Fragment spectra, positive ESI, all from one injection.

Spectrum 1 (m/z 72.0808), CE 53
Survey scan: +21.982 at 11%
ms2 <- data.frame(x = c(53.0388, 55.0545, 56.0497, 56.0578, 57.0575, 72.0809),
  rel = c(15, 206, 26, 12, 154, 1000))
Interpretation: Ion C4H10N+, likely [M+H]+ of C4H9N; structure open. (p = 0.85). Retention 19.1 min.
Peak formulas, by exact mass: 72.0809 C4H10N+ precursor | 56.0497 C3H6N+ | 55.0545 C4H7+

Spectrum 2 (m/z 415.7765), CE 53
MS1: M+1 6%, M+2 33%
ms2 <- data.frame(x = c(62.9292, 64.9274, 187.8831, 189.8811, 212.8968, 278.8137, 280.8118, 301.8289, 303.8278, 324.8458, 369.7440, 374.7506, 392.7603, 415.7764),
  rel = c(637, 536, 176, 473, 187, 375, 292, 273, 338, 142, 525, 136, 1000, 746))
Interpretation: Likely inorganic or metal-containing ion. (p = 0.80). Retention 19.2 min.

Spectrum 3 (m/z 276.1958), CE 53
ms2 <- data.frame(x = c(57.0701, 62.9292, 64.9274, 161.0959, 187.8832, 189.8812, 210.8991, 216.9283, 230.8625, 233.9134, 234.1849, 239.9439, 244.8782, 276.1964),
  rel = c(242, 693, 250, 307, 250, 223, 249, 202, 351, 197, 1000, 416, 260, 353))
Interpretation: Ion C17H26NO2+, likely [M+H]+ of C17H25NO2; structure open. Much of the strong signal is not assigned to this ion. The spectrum may be mixed. Retention 19.2 min.

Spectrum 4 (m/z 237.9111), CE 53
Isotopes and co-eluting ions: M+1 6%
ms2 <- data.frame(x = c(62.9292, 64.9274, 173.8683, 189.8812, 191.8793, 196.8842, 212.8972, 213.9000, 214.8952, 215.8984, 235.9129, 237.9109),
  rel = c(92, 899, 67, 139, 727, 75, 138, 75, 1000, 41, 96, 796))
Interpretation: Likely inorganic or metal-containing ion. (p = 0.80). Retention 19.1 min.

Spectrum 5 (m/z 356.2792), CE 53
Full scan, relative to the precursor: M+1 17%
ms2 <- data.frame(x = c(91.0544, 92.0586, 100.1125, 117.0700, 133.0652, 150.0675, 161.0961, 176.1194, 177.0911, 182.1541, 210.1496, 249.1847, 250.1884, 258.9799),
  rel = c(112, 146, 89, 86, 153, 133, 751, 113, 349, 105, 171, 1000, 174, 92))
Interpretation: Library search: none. Formula candidates: C20H38NO4+ 0.49. By mass alone: 117.0700 C9H9+, 100.1125 C6H14N+, 91.0544 C7H7+. Retention 19.4 min.

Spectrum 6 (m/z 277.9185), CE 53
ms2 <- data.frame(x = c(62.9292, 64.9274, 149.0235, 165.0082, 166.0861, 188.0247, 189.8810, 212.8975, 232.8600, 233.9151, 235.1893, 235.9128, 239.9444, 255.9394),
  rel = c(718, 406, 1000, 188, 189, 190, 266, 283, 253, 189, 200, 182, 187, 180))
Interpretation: Likely inorganic or metal-containing ion. (p = 0.80). Retention 19.3 min.

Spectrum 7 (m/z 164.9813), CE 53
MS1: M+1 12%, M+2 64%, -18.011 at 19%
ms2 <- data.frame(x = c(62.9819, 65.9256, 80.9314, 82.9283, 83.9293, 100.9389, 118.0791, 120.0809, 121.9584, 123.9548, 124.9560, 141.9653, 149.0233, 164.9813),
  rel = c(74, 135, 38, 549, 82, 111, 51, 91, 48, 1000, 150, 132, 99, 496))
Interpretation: Likely inorganic or metal-containing ion. (p = 0.80). Retention 19.4 min.

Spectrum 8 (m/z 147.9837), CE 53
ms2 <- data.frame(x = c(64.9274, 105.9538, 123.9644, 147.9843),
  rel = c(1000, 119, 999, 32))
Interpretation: Likely inorganic or metal-containing ion. (p = 0.80). Retention 19.1 min.

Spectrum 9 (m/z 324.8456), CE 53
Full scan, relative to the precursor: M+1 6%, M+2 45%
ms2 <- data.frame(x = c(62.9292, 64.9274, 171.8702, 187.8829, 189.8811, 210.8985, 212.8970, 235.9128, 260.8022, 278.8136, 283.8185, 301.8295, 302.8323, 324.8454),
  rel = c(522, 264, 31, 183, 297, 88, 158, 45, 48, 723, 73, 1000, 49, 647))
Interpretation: Likely inorganic or metal-containing ion. (p = 0.80). Retention 19.4 min.

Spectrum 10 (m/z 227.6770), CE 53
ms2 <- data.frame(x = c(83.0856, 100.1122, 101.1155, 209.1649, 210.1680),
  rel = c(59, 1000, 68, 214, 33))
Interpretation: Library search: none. No confident formula. The spectrum may be mixed. Retention 19.3 min.

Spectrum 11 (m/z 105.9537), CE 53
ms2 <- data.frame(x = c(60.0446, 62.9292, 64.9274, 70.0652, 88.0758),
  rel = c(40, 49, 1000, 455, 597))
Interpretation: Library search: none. No confident formula. Retention 19.1 min.

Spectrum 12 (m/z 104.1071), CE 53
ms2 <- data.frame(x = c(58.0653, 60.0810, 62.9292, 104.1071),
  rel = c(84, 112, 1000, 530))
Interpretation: Ion formula C5H14NO+; adduct and structure open. Much of the strong signal is not assigned to this ion. The spectrum may be mixed. Retention 19.1 min.

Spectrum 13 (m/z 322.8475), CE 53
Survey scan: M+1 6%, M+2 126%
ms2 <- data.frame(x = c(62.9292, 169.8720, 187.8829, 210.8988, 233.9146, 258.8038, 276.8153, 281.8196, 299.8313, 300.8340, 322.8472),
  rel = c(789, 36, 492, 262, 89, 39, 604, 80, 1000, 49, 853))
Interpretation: Likely inorganic or metal-containing ion. (p = 0.80). Retention 19.1 min.

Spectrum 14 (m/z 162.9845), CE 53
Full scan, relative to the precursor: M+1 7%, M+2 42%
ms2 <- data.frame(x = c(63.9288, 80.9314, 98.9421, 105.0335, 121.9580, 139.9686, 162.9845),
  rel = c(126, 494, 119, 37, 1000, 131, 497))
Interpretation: Likely inorganic or metal-containing ion. (p = 0.80). Retention 19.1 min.

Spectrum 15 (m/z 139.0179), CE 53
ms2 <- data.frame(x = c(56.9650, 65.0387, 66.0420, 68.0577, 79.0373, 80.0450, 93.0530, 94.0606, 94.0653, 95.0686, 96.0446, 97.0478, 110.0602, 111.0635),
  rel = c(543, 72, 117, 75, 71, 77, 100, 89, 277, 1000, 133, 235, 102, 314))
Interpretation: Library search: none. No confident formula. By mass alone: 65.0387 C5H5+. The spectrum may be mixed. Retention 19.3 min.

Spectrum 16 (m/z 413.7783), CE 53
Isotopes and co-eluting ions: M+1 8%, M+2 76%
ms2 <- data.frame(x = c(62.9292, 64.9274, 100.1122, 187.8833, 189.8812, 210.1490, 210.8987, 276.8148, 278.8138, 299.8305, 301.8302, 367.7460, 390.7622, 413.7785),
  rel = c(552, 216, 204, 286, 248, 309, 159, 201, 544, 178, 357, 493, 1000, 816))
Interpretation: Likely inorganic or metal-containing ion. (p = 0.80). Retention 19.3 min.

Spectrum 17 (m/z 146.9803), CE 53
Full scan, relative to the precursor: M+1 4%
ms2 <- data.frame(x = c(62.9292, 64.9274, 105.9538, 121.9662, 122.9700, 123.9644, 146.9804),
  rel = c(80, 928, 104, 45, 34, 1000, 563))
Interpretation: Likely inorganic or metal-containing ion. (p = 0.80). Retention 19.1 min.

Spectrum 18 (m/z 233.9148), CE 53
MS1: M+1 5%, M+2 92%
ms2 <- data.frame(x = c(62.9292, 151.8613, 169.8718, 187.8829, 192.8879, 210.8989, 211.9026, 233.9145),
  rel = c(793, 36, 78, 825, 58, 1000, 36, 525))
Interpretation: Likely inorganic or metal-containing ion. (p = 0.80). Retention 19.3 min.

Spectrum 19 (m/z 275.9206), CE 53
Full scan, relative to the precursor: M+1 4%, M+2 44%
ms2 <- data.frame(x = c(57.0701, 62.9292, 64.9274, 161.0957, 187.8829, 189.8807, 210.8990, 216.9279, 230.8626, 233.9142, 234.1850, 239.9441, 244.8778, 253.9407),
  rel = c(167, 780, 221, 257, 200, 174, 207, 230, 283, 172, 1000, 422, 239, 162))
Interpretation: Likely inorganic or metal-containing ion. (p = 0.80). Retention 19.1 min.

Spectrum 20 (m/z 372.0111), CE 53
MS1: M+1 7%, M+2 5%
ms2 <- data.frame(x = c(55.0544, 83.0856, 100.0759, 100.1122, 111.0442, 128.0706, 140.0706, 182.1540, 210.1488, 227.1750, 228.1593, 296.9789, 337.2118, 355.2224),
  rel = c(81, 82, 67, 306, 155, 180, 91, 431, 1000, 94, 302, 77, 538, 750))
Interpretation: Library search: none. No confident formula. By mass alone: 140.0706 C7H10NO2+, 128.0706 C6H10NO2+, 111.0442 C6H7O2+, 100.1122 C6H14N+, 100.0759 C5H10NO+, 83.0856 C6H11+, 55.0544 C4H7+. Retention 19.2 min.

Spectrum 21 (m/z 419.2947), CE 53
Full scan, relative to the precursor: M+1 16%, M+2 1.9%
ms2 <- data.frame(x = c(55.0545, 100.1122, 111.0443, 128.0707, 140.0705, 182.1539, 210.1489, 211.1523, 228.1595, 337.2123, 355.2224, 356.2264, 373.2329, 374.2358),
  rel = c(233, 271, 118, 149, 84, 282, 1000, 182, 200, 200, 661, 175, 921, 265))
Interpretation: Possibly a dimer of the ion at 210.1489. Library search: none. No confident formula. By mass alone: 140.0705 C7H10NO2+, 128.0707 C6H10NO2+, 111.0443 C6H7O2+, 100.1122 C6H14N+, 55.0545 C4H7+. Retention 19.3 min.

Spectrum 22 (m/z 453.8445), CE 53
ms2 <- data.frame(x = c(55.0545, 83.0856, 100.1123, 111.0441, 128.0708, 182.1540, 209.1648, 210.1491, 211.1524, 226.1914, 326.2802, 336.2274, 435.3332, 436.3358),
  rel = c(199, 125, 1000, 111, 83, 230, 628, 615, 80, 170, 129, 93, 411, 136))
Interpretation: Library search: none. No confident formula. By mass alone: 128.0708 C6H10NO2+, 111.0441 C6H7O2+, 100.1123 C6H14N+, 83.0856 C6H11+, 55.0545 C4H7+. The spectrum may be mixed. Retention 19.2 min.

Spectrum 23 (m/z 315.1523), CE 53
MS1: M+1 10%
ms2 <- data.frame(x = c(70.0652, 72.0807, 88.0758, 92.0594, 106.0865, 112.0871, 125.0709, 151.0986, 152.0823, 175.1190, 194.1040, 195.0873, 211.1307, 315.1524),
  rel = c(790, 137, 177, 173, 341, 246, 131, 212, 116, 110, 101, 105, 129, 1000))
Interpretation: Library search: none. No confident formula. By mass alone: 125.0709 C6H9N2O+, 112.0871 C5H10N3+, 106.0865 C4H12NO2+, 88.0758 C4H10NO+, 72.0807 C4H10N+, 70.0652 C4H8N+. Retention 19.2 min.

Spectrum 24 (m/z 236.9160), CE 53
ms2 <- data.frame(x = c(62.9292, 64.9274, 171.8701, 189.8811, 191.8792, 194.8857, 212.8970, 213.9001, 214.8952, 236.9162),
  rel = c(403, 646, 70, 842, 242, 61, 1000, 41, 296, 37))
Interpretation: Likely inorganic or metal-containing ion. (p = 0.80). Retention 19.1 min.

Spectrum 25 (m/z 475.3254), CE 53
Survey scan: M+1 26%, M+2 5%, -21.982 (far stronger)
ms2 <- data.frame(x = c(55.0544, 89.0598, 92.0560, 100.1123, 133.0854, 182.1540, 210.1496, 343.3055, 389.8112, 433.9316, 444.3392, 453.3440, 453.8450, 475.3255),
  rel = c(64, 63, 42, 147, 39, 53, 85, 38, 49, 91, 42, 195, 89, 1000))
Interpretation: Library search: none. No confident formula. By mass alone: 100.1123 C6H14N+, 89.0598 C4H9O2+, 55.0544 C4H7+. Retention 19.3 min.

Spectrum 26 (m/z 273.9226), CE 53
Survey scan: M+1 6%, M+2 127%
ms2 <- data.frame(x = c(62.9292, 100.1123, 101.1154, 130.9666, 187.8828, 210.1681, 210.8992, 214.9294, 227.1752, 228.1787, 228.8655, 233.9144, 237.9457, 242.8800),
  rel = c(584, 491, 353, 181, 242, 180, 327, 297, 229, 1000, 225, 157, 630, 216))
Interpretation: Likely inorganic or metal-containing ion. (p = 0.80). Retention 19.1 min.

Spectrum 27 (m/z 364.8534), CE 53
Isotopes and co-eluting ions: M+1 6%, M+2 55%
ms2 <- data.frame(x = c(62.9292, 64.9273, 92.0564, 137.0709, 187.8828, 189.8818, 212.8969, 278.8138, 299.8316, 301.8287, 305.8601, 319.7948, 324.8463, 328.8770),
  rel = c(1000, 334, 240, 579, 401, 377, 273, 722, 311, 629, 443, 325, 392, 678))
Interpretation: Likely inorganic or metal-containing ion. (p = 0.80). Retention 19.4 min.

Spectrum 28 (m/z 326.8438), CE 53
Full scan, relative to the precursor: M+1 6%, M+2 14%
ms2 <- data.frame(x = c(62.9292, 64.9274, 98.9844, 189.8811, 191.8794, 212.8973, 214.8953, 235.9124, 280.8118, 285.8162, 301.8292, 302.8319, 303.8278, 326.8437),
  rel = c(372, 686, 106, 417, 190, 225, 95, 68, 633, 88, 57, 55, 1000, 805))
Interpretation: Likely inorganic or metal-containing ion. (p = 0.80). Retention 19.2 min.

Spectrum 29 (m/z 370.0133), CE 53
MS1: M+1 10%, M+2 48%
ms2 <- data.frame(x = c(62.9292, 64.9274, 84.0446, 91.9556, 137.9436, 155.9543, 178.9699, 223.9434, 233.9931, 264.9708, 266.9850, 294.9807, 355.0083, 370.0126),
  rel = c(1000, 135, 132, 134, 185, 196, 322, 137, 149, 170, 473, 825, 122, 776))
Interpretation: Likely inorganic or metal-containing ion. (p = 0.80). Retention 19.2 min.

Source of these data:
Acquired on: Thermo Q Exactive Orbitrap
Method: MS/MS positive mode
Run type: pooled QC
This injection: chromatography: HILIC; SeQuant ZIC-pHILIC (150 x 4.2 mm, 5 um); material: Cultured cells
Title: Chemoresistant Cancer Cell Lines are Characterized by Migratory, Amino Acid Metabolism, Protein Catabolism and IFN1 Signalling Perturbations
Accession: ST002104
